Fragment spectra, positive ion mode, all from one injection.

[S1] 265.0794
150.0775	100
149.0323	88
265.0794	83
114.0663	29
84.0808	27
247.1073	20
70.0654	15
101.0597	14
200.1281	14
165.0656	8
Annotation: The ion is C10H14N2NaO5+. Retention time: 0.5 min.

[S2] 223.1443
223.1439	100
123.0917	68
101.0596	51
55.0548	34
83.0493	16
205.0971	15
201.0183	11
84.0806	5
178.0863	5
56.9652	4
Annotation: Best ion formula, uncertain: C12H19N2O2+. Confidence 0.84. Retention time: 0.5 min.
Annotated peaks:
  m/z 55.0548 C4H7+
  m/z 83.0493 C5H7O+
  m/z 84.0806 C5H10N+
  m/z 101.0596 C5H9O2+
  m/z 123.0917 C7H11N2+
  m/z 178.0863 C10H12NO2+
  m/z 223.1439 C12H19N2O2+ (precursor)

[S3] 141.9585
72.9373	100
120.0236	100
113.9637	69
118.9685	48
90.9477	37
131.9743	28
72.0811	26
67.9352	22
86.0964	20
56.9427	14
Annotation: Reads as inorganic or metal-containing ion. Confidence 0.80. Retention time: 0.5 min.

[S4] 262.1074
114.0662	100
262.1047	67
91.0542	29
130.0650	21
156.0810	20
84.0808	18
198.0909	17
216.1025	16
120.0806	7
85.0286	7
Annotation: Precursor loses CH2O2 to 216.1025, CH2O2 + H2O to 198.0909, C5H8O4 to 130.0650. Small ions: 156.0810 C11H10N+, 130.0650 C9H8N+, 120.0806 C8H10N+, 114.0662 C4H8N3O+, 91.0542 C7H7+, 85.0286 C4H5O2+, 84.0808 C5H10N+. No confident formula. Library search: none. Retention time: 0.5 min.

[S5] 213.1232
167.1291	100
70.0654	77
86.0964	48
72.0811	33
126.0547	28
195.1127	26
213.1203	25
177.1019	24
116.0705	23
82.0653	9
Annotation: Likely formula C10H16N2O3 ([M+H]+, ion C10H17N2O3+). Confidence 0.78. Retention time: 0.5 min.
Annotated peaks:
  m/z 70.0654 C4H8N+
  m/z 72.0811 C4H10N+
  m/z 82.0653 C5H8N+
  m/z 86.0964 C5H12N+
  m/z 116.0705 C5H10NO2+
  m/z 126.0547 C6H8NO2+
  m/z 177.1019 C10H13N2O+
  m/z 195.1127 C10H15N2O2+

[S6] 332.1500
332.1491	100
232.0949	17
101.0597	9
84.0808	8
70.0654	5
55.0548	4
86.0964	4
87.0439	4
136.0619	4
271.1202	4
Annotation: Best ion formula, uncertain: C18H22NO5+. This scan alone may not settle the call. Confidence 0.79. Retention time: 0.5 min.
Annotated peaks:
  m/z 55.0548 C4H7+
  m/z 70.0654 C4H8N+
  m/z 84.0808 C5H10N+
  m/z 86.0964 C5H12N+
  m/z 87.0439 C4H7O2+
  m/z 101.0597 C5H9O2+
  m/z 271.1202 C16H17NO3+•
  m/z 332.1491 C18H22NO5+ (precursor)
Ranked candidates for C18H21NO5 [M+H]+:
  Undulatine, COc1c2c(cc3c1OCO3)C13CCN(C2)C1CC(OC)C1OC13 (24%)
  other (76%)

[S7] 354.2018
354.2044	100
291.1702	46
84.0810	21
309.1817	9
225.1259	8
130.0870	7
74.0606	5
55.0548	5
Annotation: Best ion formula, uncertain: C17H28N3O5+. Confidence 0.64. Retention time: 0.5 min.
Annotated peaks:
  m/z 55.0548 C4H7+
  m/z 74.0606 C3H8NO+
  m/z 84.0810 C5H10N+
  m/z 130.0870 C6H12NO2+
  m/z 225.1259 C14H15N3+•
  m/z 291.1702 C16H23N2O3+
  m/z 309.1817 C16H25N2O4+
  m/z 354.2044 C17H28N3O5+ (precursor)

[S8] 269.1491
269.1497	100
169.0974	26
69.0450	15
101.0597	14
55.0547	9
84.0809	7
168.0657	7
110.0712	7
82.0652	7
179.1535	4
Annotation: Best ion formula, uncertain: C13H21N2O4+. Another ion of the same compound would help confirm this. Confidence 0.84. Retention time: 0.6 min.
Annotated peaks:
  m/z 55.0547 C4H7+
  m/z 69.0450 C3H5N2+
  m/z 82.0652 C5H8N+
  m/z 84.0809 C5H10N+
  m/z 101.0597 C5H9O2+
  m/z 168.0657 C8H10NO3+
  m/z 169.0974 C8H13N2O2+
  m/z 179.1535 C11H19N2+
  m/z 269.1497 C13H21N2O4+ (precursor)

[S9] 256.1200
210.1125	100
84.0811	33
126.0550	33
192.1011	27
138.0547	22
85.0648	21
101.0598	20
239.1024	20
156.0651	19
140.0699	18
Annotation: Small ions: 126.0550 C6H8NO2+, 101.0598 C5H9O2+, 85.0648 C5H9O+, 84.0811 C5H10N+. No confident formula. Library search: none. Retention time: 0.6 min.

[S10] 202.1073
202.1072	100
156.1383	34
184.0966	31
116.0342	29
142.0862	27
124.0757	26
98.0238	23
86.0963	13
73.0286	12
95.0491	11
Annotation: [M+H-H2O]+ of C9H17NO5, probably pantothenic acid, CC(C)(CO)C(O)C(=O)NCCC(=O)O. Class: Organooxygen compounds. Confidence 0.89. Retention time: 0.6 min.
Annotated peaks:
  m/z 73.0286 C3H5O2+
  m/z 86.0963 C5H12N+
  m/z 95.0491 C6H7O+
  m/z 98.0238 C4H4NO2+
  m/z 116.0342 C4H6NO3+ (piece *C(=O)NCCC(=O)O)
  m/z 124.0757 C7H10NO+
  m/z 142.0862 C7H12NO2+
  m/z 184.0966 C9H14NO3+
  m/z 202.1072 C9H16NO4+ (precursor)
Ranked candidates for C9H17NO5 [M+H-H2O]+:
  pantothenic acid, CC(C)(CO)C(O)C(=O)NCCC(=O)O (89%)
  other (11%)

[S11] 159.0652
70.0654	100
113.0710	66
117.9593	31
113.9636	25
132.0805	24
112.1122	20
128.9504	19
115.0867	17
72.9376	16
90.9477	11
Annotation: Small ions: 113.0710 C5H9N2O+. No confident formula. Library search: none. Retention time: 0.6 min.

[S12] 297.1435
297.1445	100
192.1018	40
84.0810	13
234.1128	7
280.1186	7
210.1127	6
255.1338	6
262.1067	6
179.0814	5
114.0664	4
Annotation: Likely formula C14H20N2O5 ([M+H]+, ion C14H21N2O5+). Class: Carboxylic acids and derivatives. This scan alone may not settle the call. Confidence 0.86. Retention time: 0.6 min.
Annotated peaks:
  m/z 84.0810 C5H10N+
  m/z 179.0814 C9H11N2O2+
  m/z 192.1018 C11H14NO2+
  m/z 210.1127 C11H16NO3+
  m/z 234.1128 C13H16NO3+
  m/z 255.1338 C12H19N2O4+
  m/z 262.1067 C14H16NO4+
  m/z 280.1186 C14H18NO5+
  m/z 297.1445 C14H21N2O5+ (precursor)
Ranked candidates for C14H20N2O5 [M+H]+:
  CC(=O)NC(CCCCn1cc(O)c(=O)cc1C)C(=O)O (in silico) (6%)
  CC(=O)NC(CCCCn1ccc(=O)c(O)c1C)C(=O)O (in silico) (4%)
  CC(=O)NC(CCCCNCC(=O)c1ccco1)C(=O)O (in silico) (3%)
  other (87%)

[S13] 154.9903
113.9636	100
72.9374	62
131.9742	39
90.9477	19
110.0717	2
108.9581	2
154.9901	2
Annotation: Reads as inorganic or metal-containing ion. Confidence 0.80. Retention time: 0.6 min.

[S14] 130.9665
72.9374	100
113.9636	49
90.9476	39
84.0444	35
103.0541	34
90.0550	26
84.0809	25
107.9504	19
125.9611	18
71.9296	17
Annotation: Reads as iron adduct ion (FeC2H5NO2+). Confidence 0.97. Retention time: 0.6 min.

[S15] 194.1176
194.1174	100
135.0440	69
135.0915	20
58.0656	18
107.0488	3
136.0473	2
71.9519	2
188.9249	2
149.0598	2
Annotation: Tentatively (4-carboxyphenyl)methyl-trimethylazanium, C[N+](C)(C)Cc1ccc(C(=O)O)cc1 (C11H16NO2, [M]+). Confidence 0.56. Retention time: 0.6 min.
Annotated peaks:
  m/z 58.0656 C3H8N+
  m/z 135.0440 C8H7O2+
  m/z 194.1174 C11H16NO2+ (precursor)
Ranked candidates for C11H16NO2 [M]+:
  (4-carboxyphenyl)methyl-trimethylazanium, C[N+](C)(C)Cc1ccc(C(=O)O)cc1 (56%)
  (3-carboxyphenyl)methyl-trimethylazanium, C[N+](C)(C)Cc1cccc(C(=O)O)c1 (6%)
  other (38%)

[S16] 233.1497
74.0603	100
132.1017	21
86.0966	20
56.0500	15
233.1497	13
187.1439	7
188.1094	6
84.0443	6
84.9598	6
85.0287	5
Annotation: Likely formula C10H20N2O4 ([M+H]+, ion C10H21N2O4+). Class: Carboxylic acids and derivatives. Confidence 0.96. Retention time: 0.6 min.
Annotated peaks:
  m/z 56.0500 C3H6N+
  m/z 74.0603 C3H8NO+
  m/z 84.0443 C4H6NO+
  m/z 85.0287 C4H5O2+
  m/z 86.0966 C5H12N+
  m/z 132.1017 C6H14NO2+
  m/z 187.1439 C9H19N2O2+
  m/z 233.1497 C10H21N2O4+ (precursor)
Ranked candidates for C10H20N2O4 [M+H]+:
  Threonylleucine, CC(C)CC(NC(=O)C(N)C(C)O)C(=O)O (30%)
  Thr-Ile, CCC(C)C(NC(=O)C(N)C(C)O)C(=O)O (10%)
  other (60%)

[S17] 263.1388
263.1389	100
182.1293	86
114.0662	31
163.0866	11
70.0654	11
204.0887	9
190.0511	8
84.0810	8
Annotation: The ion is C14H19N2O3+. This scan alone may not settle the call. Confidence 0.92. Retention time: 0.6 min.
Annotated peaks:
  m/z 70.0654 C4H8N+
  m/z 84.0810 C5H10N+
  m/z 163.0866 C9H11N2O+
  m/z 204.0887 C11H12N2O2+•
  m/z 263.1389 C14H19N2O3+ (precursor)

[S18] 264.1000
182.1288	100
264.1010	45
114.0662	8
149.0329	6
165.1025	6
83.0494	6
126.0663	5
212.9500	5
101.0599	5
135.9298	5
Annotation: Small ions: 165.1025 C9H13N2O+, 126.0663 C5H8N3O+, 114.0662 C4H8N3O+, 83.0494 C5H7O+. No confident formula. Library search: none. Retention time: 0.6 min.

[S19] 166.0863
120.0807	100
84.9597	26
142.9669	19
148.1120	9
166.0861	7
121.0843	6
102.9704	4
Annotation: Likely formula C9H11NO2 ([M+H]+, ion C9H12NO2+). This scan alone may not settle the call. Confidence 0.74. Retention time: 0.7 min.
Annotated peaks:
  m/z 120.0807 C8H10N+
  m/z 166.0861 C9H12NO2+ (precursor)
Ranked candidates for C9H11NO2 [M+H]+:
  Phenylalanine, NC(Cc1ccccc1)C(=O)O (29%)
  other (71%)

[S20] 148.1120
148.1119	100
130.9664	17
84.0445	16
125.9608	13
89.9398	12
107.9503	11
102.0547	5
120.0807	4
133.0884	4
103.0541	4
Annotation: Best ion formula, uncertain: C10H14N+. Another ion of the same compound would help confirm this. Retention time: 0.7 min.

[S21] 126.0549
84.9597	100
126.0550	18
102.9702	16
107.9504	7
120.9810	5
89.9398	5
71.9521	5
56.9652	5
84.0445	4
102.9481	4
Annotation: The ion is C6H8NO2+. This scan alone may not settle the call. Some main peaks are unassigned, so the spectrum may be mixed. Retention time: 0.7 min.

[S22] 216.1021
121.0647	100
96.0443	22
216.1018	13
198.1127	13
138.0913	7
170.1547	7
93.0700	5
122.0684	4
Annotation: Best ion formula, uncertain: C13H14NO2+. Confidence 0.88. Retention time: 0.7 min.
Annotated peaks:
  m/z 93.0700 C7H9+
  m/z 96.0443 C5H6NO+
  m/z 121.0647 C8H9O+
  m/z 216.1018 C13H14NO2+ (precursor)

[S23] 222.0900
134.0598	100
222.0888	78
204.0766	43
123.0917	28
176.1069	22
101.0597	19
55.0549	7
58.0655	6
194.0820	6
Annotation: Small ions: 101.0597 C5H9O2+, 58.0655 C3H8N+, 55.0549 C4H7+. No confident formula. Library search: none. Retention time: 0.7 min.

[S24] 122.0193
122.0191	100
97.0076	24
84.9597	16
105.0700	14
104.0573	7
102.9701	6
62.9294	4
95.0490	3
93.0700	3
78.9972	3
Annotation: No confident formula. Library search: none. Retention time: 0.7 min.

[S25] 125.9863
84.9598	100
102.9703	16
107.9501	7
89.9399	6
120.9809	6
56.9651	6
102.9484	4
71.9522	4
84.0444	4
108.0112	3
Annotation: Reads as inorganic or metal-containing ion. Confidence 0.80. Retention time: 0.8 min.

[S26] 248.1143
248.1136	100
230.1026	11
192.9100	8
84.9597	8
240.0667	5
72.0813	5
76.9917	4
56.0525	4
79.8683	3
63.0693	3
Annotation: Best ion formula, uncertain: C11H14N5O2+. This scan alone may not settle the call. Retention time: 0.8 min.

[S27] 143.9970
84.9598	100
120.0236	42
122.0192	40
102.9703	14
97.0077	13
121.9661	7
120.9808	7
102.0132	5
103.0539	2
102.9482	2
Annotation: Reads as inorganic or metal-containing ion. This scan alone may not settle the call. Confidence 0.77. Retention time: 0.8 min.

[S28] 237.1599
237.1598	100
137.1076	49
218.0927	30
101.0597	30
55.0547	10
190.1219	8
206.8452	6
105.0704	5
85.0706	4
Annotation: The ion is C13H21N2O2+. This scan alone may not settle the call. Confidence 0.93. Retention time: 0.9 min.
Annotated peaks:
  m/z 55.0547 C4H7+
  m/z 101.0597 C5H9O2+
  m/z 105.0704 C8H9+
  m/z 137.1076 C8H13N2+
  m/z 190.1219 C12H16NO+
  m/z 237.1598 C13H21N2O2+ (precursor)

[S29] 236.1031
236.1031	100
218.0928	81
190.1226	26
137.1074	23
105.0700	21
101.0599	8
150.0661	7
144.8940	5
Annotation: Best ion formula, uncertain: C11H14N3O3+. Confidence 0.73. Retention time: 0.9 min.
Annotated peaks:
  m/z 101.0599 C5H9O2+
  m/z 105.0700 C8H9+
  m/z 137.1074 C8H13N2+
  m/z 150.0661 C7H8N3O+
  m/z 218.0928 C11H12N3O2+
  m/z 236.1031 C11H14N3O3+ (precursor)

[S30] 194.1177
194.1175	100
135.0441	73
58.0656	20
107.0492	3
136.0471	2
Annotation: Tentatively (4-carboxyphenyl)methyl-trimethylazanium, C[N+](C)(C)Cc1ccc(C(=O)O)cc1 (C11H16NO2, [M]+). Confidence 0.58. Retention time: 1.0 min.
Annotated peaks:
  m/z 58.0656 C3H8N+
  m/z 135.0441 C8H7O2+
  m/z 194.1175 C11H16NO2+ (precursor)
Ranked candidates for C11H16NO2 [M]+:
  (4-carboxyphenyl)methyl-trimethylazanium, C[N+](C)(C)Cc1ccc(C(=O)O)cc1 (58%)
  (3-carboxyphenyl)methyl-trimethylazanium, C[N+](C)(C)Cc1cccc(C(=O)O)c1 (6%)
  other (36%)

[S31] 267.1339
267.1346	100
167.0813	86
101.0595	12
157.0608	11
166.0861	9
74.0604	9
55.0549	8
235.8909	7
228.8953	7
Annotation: Likely formula C13H18N2O4 ([M+H]+, ion C13H19N2O4+). Class: Carboxylic acids and derivatives. This scan alone may not settle the call. Confidence 0.91. Retention time: 1.0 min.
Annotated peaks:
  m/z 55.0549 C4H7+
  m/z 74.0604 C3H8NO+
  m/z 101.0595 C5H9O2+
  m/z 157.0608 C6H9N2O3+
  m/z 166.0861 C9H12NO2+
  m/z 167.0813 C8H11N2O2+
  m/z 267.1346 C13H19N2O4+ (precursor)
Ranked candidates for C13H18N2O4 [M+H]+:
  H-Thr-Phe-OH, CC(O)C(N)C(=O)NC(Cc1ccccc1)C(=O)O (30%)
  other (70%)

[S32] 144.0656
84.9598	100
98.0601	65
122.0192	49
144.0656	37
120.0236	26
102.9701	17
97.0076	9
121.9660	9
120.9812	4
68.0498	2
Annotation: Best ion formula, uncertain: C6H10NO3+. This spectrum alone may not be enough to confirm it. Some main peaks are unassigned, so the spectrum may be mixed. Retention time: 1.0 min.

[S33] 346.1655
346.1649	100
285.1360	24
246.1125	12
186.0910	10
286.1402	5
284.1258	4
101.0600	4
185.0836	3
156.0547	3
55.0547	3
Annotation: Best ion formula, uncertain: C19H24NO5+. This scan alone may not settle the call. Confidence 0.77. Retention time: 1.0 min.
Annotated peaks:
  m/z 55.0547 C4H7+
  m/z 101.0600 C5H9O2+
  m/z 185.0836 C12H11NO+•
  m/z 186.0910 C12H12NO+
  m/z 246.1125 C14H16NO3+
  m/z 285.1360 C17H19NO3+•
  m/z 346.1649 C19H24NO5+ (precursor)

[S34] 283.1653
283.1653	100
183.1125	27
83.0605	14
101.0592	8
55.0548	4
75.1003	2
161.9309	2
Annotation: Best ion formula, uncertain: C14H23N2O4+. Confidence 0.62. Retention time: 1.0 min.
Annotated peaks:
  m/z 55.0548 C4H7+
  m/z 83.0605 C4H7N2+
  m/z 101.0592 C5H9O2+
  m/z 183.1125 C9H15N2O2+
  m/z 283.1653 C14H23N2O4+ (precursor)
Ranked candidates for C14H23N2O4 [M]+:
  Cc1n(CCCCC(=O)O)cc[n+]1CCCCC(=O)O (in silico) (16%)
  other (84%)

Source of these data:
Organism or sample type: Rattus
Mass spectrometer: Q Exactive
Preparation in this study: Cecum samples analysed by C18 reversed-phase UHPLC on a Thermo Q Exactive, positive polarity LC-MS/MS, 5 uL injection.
Material: cecum
Method: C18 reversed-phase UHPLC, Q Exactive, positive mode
Study: SEED - Rat Cecum
MassIVE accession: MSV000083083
